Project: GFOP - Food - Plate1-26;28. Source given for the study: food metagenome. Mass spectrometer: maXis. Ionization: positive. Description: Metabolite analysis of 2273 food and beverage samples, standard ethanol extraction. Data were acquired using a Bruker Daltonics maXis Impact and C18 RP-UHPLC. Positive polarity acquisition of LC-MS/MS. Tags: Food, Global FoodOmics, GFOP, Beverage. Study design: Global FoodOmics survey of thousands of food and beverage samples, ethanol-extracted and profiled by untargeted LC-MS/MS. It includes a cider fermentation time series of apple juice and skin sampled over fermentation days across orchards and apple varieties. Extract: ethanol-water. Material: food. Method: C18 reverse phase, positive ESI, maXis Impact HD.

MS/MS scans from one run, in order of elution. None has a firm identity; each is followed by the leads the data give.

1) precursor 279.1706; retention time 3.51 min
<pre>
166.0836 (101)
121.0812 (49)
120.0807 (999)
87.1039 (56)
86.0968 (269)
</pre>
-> Tentatively H-Phe-Leu-OH, CC(C)CC(NC(=O)C(N)Cc1ccccc1)C(=O)O or a related isomer (C15H22N2O3, [M+H]+).
Peak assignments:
86.0968 = C5H12N+
120.0807 = C8H10N+

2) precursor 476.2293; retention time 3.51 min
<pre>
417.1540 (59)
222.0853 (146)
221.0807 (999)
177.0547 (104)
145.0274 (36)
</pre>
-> Ion formula probably C25H34NO8+.
Peak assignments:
177.0547 = C10H9O3+
221.0807 = C12H13O4+
417.1540 = C22H25O8+

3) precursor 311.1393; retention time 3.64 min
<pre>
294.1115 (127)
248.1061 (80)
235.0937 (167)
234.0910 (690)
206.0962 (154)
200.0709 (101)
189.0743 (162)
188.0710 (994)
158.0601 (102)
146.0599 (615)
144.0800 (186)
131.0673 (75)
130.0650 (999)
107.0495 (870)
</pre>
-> Tentatively O=C(O)C(Cc1c[nH]c2ccccc12)NCc1ccc(O)cc1 or a related isomer (C18H18N2O3, [M+H]+).
Peak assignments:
107.0495 = C7H7O+
130.0650 = C9H8N+
144.0800 = C10H10N+
146.0599 = C9H8NO+
158.0601 = C10H8NO+
188.0710 = C11H10NO2+
200.0709 = C12H10NO2+
206.0962 = C15H12N+
234.0910 = C16H12NO+
248.1061 = C17H14NO+
294.1115 = C18H16NO3+
Structure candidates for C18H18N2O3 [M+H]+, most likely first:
O=C(O)C(Cc1c[nH]c2ccccc12)NCc1ccc(O)cc1 28%
O=C(O)C(Cc1c[nH]c2ccccc12)NCc1ccccc1O 4%
other 68%

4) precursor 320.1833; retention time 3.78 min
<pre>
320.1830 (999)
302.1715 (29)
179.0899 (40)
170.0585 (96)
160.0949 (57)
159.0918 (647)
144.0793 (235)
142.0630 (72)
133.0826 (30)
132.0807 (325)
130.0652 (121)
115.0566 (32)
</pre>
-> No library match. Formula: undetermined. Fragments with one fitting formula: 159.0918 C10H11N2+.

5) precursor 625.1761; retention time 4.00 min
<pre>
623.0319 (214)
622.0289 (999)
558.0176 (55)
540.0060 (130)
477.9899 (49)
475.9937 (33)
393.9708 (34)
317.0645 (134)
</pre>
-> Ion formula C28H33O16+; adduct and structure open. Much of the strong signal is not assigned to this ion.

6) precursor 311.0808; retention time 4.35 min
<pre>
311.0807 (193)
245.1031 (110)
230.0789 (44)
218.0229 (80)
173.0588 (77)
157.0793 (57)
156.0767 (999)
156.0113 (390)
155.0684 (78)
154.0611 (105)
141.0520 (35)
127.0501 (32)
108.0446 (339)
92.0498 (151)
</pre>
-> Likely Sulfadimethoxine, COc1cc(NS(=O)(=O)c2ccc(N)cc2)nc(OC)n1 (C12H14N4O4S, [M+H]+). Likely class: Benzene and substituted derivatives.
Peak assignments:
92.0498 = C6H6N+ (piece *c1ccc(N)cc1)
108.0446 = C6H6NO+
154.0611 = C6H8N3O2+ (piece *Nc1cc(OC)nc(OC)n1)
156.0113 = C6H6NO2S+ (piece *S(=O)(=O)c1ccc(N)cc1)
156.0767 = C6H10N3O2+ (piece *Nc1cc(OC)nc(OC)n1)
218.0229 = C6H8N3O4S+ (piece *S(=O)(=O)Nc1cc(OC)nc(OC)n1)
245.1031 = C12H13N4O2+
311.0807 = precursor
Structure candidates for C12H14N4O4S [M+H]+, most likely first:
Sulfadimethoxine, COc1cc(NS(=O)(=O)c2ccc(N)cc2)nc(OC)n1 79%
sulphamoprine, COc1cc(OC)nc(NS(=O)(=O)c2ccc(N)cc2)n1 9%
Sulfadoxine, COc1ncnc(NS(=O)(=O)c2ccc(N)cc2)c1OC 5%
other 7%

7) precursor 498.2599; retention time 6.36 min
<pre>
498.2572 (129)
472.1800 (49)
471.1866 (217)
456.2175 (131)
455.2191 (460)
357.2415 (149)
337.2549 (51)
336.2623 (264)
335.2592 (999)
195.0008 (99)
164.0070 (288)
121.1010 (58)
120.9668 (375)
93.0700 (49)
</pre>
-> A weak lead: LPE 18:3, C23H42NO7P, [M+Na]+.
Peak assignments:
93.0700 = C7H9+
121.1010 = C9H13+
335.2592 = C21H35O3+
455.2191 = C21H37NaO7P+
498.2572 = precursor

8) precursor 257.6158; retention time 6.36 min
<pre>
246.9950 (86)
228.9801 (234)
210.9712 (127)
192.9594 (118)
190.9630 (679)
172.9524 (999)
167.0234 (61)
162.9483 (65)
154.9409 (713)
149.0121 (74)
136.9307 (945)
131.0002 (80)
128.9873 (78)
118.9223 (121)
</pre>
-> Reads as inorganic or metal-containing ion.

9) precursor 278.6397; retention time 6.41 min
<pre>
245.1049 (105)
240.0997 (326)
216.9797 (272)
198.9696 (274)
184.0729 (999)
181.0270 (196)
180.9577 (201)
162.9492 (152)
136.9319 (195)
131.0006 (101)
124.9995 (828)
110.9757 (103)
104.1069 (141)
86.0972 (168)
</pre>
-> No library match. Formula: undetermined.

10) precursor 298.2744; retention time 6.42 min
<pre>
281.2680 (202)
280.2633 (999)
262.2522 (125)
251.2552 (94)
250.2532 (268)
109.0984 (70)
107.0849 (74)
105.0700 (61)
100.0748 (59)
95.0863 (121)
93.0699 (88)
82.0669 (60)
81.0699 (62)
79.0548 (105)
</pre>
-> A weak lead: SPB 18:2;O2, C18H35NO2, [M+H]+.
Peak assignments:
79.0548 = C6H7+
81.0699 = C6H9+
93.0699 = C7H9+
95.0863 = C7H11+
100.0748 = C5H10NO+
105.0700 = C8H9+
107.0849 = C8H11+
250.2532 = C17H32N+
262.2522 = C18H32N+
280.2633 = C18H34NO+

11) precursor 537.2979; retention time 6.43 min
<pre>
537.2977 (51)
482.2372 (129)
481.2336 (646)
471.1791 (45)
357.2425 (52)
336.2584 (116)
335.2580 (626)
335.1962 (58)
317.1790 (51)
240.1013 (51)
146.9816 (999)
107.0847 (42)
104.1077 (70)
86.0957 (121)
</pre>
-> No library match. Formula: undetermined. Losses from the precursor: C4H8 to 481.2336. Fragments with one fitting formula: 104.1077 C5H14NO+, 86.0957 C5H12N+.

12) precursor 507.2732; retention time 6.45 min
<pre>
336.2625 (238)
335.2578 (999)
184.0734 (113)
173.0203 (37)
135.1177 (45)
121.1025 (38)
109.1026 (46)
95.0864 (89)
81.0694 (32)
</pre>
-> A weak lead: LPG 18:3, C24H43O9P, [M+H]+. This ion alone may not settle the call.
Peak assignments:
95.0864 = C7H11+
135.1177 = C10H15+
184.0734 = C9H12O4+•
335.2578 = C21H35O3+

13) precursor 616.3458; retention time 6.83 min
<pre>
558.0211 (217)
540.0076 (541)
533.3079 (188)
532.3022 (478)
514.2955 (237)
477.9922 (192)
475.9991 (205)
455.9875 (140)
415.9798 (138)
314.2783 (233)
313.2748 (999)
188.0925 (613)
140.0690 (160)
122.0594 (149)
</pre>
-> C27H55NO12P+; most likely C27H54NO12P as [M+H]+. No structure assigned. This scan alone may not settle the call.
Peak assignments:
122.0594 = C7H8NO+
188.0925 = C8H14NO4+
313.2748 = C19H37O3+
514.2955 = C26H45NO7P+
532.3022 = C26H47NO8P+
Structure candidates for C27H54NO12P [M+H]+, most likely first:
CCCCCCCCCCCCCCCC(=O)OCC(O)COP(=O)(O)OCCNCC1(O)OCC(O)C(O)C1O 18%
CCCCCCCCCCCCCCCC(=O)OC(CO)COP(=O)(O)OCCNCC1(O)OCC(O)C(O)C1O 8%
other 74%

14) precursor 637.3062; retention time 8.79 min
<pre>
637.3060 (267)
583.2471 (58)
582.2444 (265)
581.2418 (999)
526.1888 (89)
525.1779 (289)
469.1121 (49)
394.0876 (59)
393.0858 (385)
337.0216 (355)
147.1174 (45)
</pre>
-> Ion formula probably C33H51O8P2+.
Peak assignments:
147.1174 = C11H15+
393.0858 = C15H23O8P2+
581.2418 = C29H43O8P2+
637.3060 = precursor
Structure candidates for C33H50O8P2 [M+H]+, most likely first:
CC(C)(C)c1ccc(OP2(=O)OCC3(CO2)COP(=O)(Oc2ccc(C(C)(C)C)cc2C(C)(C)C)OC3)c(C(C)(C)C)c1 47%
other 53%

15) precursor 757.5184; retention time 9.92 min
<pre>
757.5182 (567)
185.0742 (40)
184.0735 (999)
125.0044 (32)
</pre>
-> Ion formula probably C41H75NO9P+. The selected precursor is its M+1 isotope peak.

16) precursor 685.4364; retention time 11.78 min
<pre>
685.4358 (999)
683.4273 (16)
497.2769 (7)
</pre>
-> Ion formula C42H63NaO4P+; adduct and structure open. This ion alone may not settle the call.

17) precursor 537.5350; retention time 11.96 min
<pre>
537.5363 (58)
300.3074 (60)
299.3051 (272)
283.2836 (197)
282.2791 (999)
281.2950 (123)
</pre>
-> Tentatively N-[2-(hexadecanoylamino)ethyl]hexadecanamide, CCCCCCCCCCCCCCCC(=O)NCCNC(=O)CCCCCCCCCCCCCCC or a related isomer (C34H68N2O2, [M+H]+).
Peak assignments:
281.2950 = C18H37N2+
282.2791 = C18H36NO+
299.3051 = C18H39N2O+
537.5363 = precursor
Structure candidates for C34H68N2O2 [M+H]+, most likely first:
N-[2-(hexadecanoylamino)ethyl]hexadecanamide, CCCCCCCCCCCCCCCC(=O)NCCNC(=O)CCCCCCCCCCCCCCC 68%
other 32%

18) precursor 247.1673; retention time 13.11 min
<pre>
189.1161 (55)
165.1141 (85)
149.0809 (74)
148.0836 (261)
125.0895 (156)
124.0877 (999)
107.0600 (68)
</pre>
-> Ion formula probably C12H19N6+.
Peak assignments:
107.0600 = C6H7N2+
124.0877 = C6H10N3+
165.1141 = C8H13N4+

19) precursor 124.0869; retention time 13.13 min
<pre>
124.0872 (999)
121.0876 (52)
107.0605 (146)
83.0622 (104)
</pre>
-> Ion formula C6H10N3+; adduct and structure open.

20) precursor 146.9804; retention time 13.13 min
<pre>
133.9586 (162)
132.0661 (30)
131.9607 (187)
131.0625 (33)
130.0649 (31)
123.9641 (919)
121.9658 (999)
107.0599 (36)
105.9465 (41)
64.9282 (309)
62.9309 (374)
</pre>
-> Reads as inorganic or metal-containing ion.

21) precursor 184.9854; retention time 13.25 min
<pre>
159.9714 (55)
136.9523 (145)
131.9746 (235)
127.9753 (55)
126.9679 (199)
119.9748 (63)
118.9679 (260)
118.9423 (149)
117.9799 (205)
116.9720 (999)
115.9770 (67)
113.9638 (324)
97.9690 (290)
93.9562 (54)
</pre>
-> Reads as inorganic or metal-containing ion.
